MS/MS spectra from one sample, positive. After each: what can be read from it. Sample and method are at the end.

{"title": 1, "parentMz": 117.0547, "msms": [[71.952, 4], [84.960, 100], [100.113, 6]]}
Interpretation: Ion formula probably C5H9O3+. Another ion of the same compound would help confirm this. Some main peaks are unassigned, so the spectrum may be mixed. The spectrum may be mixed. Eluted at 5.7 min. Collision energy 32.

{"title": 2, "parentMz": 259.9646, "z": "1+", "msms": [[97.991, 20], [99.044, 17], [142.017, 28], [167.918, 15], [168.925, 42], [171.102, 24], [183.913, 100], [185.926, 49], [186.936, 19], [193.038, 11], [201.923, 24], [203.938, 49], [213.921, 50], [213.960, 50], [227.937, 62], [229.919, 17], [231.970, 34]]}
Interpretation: Reads as inorganic or metal-containing ion. (p = 0.80). Eluted at 5.7 min. Collision energy 32.

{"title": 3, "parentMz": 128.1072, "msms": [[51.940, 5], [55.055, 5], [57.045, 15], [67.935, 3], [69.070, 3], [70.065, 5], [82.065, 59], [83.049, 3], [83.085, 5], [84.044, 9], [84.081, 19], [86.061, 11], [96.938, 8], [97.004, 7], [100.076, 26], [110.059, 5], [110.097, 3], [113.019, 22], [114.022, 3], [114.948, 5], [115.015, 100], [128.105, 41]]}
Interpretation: Ion formula probably C7H14NO+. The spectrum may be mixed. Eluted at 5.8 min. Collision energy 32.

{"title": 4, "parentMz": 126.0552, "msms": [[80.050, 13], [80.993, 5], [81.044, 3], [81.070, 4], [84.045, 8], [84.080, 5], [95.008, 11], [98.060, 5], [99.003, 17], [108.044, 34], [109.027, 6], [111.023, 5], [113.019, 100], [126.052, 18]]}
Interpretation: Ion formula probably C6H8NO2+. Some main peaks are unassigned, so the spectrum may be mixed. The spectrum may be mixed. Eluted at 5.9 min. Collision energy 32.

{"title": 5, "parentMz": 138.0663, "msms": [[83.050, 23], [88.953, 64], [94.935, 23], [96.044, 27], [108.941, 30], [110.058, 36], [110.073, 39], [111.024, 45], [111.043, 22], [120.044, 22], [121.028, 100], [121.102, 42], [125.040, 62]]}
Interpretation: Small ions: 96.044 C5H6NO+. Formula: undetermined. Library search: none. The spectrum may be mixed. Eluted at 6.0 min. Collision energy 32.

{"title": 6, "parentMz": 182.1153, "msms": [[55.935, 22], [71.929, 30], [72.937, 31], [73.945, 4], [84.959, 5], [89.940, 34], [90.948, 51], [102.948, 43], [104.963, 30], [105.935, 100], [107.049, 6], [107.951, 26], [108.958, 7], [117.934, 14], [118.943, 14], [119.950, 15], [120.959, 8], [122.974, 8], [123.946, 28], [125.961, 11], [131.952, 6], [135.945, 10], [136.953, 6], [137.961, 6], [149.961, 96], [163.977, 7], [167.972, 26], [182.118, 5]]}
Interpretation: Reads as inorganic or metal-containing ion. (p = 0.80) The spectrum may be mixed. Eluted at 6.0 min. Collision energy 32.

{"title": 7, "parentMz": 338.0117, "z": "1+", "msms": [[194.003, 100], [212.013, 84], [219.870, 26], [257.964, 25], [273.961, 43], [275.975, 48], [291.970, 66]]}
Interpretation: Mass differences fit C2H6O to 291.970. Tentative formulas, best first: C9H12N3O7S2+, score 0.14. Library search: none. Eluted at 6.1 min. Collision energy 32.

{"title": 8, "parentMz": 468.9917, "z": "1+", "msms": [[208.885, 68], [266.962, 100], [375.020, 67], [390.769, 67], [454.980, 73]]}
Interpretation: Reads as inorganic or metal-containing ion. (p = 0.65). Eluted at 6.1 min. Collision energy 32.

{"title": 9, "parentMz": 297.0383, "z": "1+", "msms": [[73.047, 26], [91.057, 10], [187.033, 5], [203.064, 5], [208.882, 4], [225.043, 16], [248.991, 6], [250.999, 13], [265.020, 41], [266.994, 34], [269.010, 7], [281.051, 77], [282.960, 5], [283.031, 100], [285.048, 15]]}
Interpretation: Reads as siloxane background ion. (p = 0.95) The spectrum may be mixed. Eluted at 6.1 min. Collision energy 32.

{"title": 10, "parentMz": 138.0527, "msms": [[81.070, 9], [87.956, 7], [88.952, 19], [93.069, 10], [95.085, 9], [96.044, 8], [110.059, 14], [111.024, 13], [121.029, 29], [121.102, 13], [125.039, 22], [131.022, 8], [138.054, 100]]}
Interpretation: Formula: undetermined. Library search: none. The spectrum may be mixed. Eluted at 6.2 min. Collision energy 32.

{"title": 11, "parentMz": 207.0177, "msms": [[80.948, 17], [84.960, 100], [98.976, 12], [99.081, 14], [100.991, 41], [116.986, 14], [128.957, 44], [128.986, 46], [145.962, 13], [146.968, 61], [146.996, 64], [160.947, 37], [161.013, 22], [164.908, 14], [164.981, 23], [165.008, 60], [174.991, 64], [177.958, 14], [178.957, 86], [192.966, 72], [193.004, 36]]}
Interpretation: Mass differences fit CH4O to 174.991, C2H2O to 165.008, C2H4O2 to 146.996. Formula: undetermined. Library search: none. The spectrum may be mixed. Eluted at 6.3 min. Collision energy 32.

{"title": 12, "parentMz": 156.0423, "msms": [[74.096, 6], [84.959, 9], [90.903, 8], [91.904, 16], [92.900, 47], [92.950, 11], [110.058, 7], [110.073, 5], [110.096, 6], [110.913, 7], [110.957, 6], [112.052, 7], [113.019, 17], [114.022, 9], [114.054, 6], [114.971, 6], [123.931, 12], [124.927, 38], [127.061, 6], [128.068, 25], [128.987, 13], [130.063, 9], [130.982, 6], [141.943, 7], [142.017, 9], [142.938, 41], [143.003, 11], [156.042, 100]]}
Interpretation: Formula: undetermined. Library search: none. The spectrum may be mixed. Eluted at 6.4 min. Collision energy 32.

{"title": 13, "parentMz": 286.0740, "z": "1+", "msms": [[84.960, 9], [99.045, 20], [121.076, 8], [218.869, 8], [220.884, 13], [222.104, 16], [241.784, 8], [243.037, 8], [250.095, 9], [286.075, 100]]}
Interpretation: Ion formula probably C15H13ClN3O+. Eluted at 6.4 min. Collision energy 32.

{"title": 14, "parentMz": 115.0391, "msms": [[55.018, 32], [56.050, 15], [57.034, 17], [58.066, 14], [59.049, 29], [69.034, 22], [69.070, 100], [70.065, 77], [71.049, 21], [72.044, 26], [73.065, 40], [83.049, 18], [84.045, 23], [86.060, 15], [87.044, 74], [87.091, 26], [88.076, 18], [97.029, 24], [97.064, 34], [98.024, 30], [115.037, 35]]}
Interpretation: Mass differences fit CO to 87.044, C2H4O2 to 55.018. Small ions: 97.029 C5H5O2+, 87.044 C4H7O2+, 83.049 C5H7O+, 71.049 C4H7O+, 69.034 C4H5O+, 59.049 C3H7O+, 57.034 C3H5O+, 55.018 C3H3O+. Formula: undetermined. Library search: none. The spectrum may be mixed. Eluted at 6.4 min. Collision energy 32.

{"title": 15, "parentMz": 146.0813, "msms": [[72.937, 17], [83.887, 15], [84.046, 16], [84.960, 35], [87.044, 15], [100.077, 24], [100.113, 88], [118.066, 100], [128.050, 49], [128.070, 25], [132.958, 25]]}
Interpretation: Ion formula probably C6H12NO3+. The spectrum may be mixed. Eluted at 6.5 min. Collision energy 32.

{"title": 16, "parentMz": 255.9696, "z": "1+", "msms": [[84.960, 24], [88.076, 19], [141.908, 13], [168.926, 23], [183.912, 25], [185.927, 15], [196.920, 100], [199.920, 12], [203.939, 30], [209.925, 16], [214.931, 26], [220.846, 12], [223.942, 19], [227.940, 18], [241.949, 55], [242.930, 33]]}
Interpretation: Reads as inorganic or metal-containing ion. (p = 0.80) The spectrum may be mixed. Eluted at 6.5 min. Collision energy 32.

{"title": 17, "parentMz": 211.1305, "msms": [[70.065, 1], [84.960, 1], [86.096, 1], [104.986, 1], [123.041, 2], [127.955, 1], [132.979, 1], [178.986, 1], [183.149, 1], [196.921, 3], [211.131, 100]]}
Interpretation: Small ions: 86.096 C5H12N+. Formula: undetermined. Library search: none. Eluted at 6.5 min. Collision energy 32.

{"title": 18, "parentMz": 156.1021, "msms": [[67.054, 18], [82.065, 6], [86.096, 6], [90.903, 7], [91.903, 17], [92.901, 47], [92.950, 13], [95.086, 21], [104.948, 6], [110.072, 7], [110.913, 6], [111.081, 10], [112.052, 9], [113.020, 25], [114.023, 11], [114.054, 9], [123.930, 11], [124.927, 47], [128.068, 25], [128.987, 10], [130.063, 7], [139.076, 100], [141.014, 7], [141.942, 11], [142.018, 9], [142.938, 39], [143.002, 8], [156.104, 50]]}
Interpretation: Mass differences fit NH3 to 139.076. Small ions: 139.076 C8H11O2+, 111.081 C7H11O+, 95.086 C7H11+, 86.096 C5H12N+, 82.065 C5H8N+, 67.054 C5H7+. Formula: undetermined. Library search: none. The spectrum may be mixed. Eluted at 6.8 min. Collision energy 32.

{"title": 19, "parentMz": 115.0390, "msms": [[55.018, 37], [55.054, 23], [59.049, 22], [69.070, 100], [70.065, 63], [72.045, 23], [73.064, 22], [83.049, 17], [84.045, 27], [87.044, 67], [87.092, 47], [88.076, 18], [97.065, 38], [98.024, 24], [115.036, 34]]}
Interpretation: Mass differences fit CO to 87.044, C2H4O2 to 55.018. Small ions: 87.044 C4H7O2+, 83.049 C5H7O+, 59.049 C3H7O+, 55.054 C4H7+, 55.018 C3H3O+. Formula: undetermined. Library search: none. The spectrum may be mixed. Eluted at 6.9 min. Collision energy 32.

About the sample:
Source: Homo sapiens
MS platform: Thermo Q Exactive HF-X Orbitrap
Run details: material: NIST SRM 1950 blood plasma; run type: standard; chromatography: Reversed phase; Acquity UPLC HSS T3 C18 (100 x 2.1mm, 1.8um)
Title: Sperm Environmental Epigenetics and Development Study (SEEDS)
